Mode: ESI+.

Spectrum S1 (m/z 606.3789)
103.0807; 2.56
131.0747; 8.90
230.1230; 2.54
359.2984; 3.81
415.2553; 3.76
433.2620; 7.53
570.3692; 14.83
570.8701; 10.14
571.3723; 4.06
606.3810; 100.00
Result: Unassigned. Elutes at 421 s.

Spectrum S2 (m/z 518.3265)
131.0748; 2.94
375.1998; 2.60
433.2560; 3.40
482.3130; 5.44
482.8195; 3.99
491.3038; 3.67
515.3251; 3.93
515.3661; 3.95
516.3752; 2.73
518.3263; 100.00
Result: Ion formula probably C26H49NO7P+. This scan alone may not settle the call. Elutes at 429 s.

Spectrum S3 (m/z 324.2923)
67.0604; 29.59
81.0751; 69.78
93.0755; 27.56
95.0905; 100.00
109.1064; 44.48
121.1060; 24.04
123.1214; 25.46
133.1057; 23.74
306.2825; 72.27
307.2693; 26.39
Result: Ion formula probably C20H38NO2+. This scan alone may not settle the call. Much of the strong signal is not assigned to this ion. Elutes at 435 s.

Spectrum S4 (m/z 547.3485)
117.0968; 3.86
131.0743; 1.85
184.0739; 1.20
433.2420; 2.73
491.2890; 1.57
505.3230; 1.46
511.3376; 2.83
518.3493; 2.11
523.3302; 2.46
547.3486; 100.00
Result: Mass differences fit C4H8 to 491.2890. Elutes at 442 s.

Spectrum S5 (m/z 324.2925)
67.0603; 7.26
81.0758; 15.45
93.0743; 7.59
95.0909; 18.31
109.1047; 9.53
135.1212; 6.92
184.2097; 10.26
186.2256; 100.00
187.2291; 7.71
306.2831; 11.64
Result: Ion formula C20H38NO2+; adduct and structure open. Much of the strong signal is not assigned to this ion. Elutes at 443 s.

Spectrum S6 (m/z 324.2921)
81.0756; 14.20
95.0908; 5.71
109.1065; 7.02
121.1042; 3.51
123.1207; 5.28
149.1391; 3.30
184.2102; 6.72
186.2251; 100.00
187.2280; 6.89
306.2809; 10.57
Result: Ion formula C20H38NO2+; adduct and structure open. Much of the strong signal is not assigned to this ion. Elutes at 450 s.

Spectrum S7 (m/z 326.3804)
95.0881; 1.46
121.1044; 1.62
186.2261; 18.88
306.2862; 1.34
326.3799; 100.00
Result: Tentatively Didecyl-dimethylammonium, CCCCCCCCCC[N+](C)(C)CCCCCCCCCC or a related isomer (C22H48N, [M]+). Elutes at 454 s.

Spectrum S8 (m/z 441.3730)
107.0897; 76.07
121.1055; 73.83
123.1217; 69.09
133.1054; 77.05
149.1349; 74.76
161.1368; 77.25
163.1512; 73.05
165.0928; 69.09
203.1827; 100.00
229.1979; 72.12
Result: Ion formula C30H49O2+; adduct and structure open. This scan alone may not settle the call. Much of the strong signal is not assigned to this ion. Elutes at 455 s.

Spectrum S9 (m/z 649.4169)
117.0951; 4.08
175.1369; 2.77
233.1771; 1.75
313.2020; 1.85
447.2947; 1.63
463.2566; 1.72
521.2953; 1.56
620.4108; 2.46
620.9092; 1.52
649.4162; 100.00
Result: Unknown. Elutes at 465 s.

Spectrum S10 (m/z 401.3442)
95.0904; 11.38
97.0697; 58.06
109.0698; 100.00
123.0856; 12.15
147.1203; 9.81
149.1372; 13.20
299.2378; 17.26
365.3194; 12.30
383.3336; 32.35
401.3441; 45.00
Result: C27H45O2+; most likely C27H44O2 as [M+H]+. No structure assigned. Much of the strong signal is not assigned to this ion. Elutes at 491 s.

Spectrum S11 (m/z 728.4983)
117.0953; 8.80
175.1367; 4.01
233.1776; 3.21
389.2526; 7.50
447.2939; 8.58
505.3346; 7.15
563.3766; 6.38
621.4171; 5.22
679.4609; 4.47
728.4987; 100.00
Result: No annotation. Elutes at 550 s.

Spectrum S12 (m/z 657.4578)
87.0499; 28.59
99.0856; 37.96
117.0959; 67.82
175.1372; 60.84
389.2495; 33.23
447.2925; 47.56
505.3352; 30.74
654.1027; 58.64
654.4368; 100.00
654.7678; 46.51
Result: Ion formula probably C34H66NaO10+. The call may need more than this one scan. Much of the strong signal is not assigned to this ion. Elutes at 572 s.

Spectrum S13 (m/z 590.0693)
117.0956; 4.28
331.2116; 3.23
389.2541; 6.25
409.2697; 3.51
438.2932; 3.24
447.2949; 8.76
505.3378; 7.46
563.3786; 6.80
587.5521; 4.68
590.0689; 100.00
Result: Likely inorganic or metal-containing ion. This scan alone may not settle the call. Elutes at 604 s.

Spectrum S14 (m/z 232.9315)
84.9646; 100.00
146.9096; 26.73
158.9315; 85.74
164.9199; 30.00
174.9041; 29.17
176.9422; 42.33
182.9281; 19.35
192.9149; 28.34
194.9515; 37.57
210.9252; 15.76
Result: Likely inorganic or metal-containing ion. Elutes at 748 s.

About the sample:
Organism or sample type: Mus musculus
Instrument: impact
Study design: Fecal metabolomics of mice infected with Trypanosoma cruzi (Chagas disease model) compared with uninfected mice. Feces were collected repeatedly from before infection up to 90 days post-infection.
Method: LC-MS C18 positive ESI, maXis Impact
Time: day 21 post-infection
Latitude and longitude as deposited: 32.84 N, 117.26 W
Infection phase: post
Extract: 50% methanol
Health: Chagas disease (infected)
Treatment: Trypanosoma cruzi infection (CL+Luc)
Material: feces
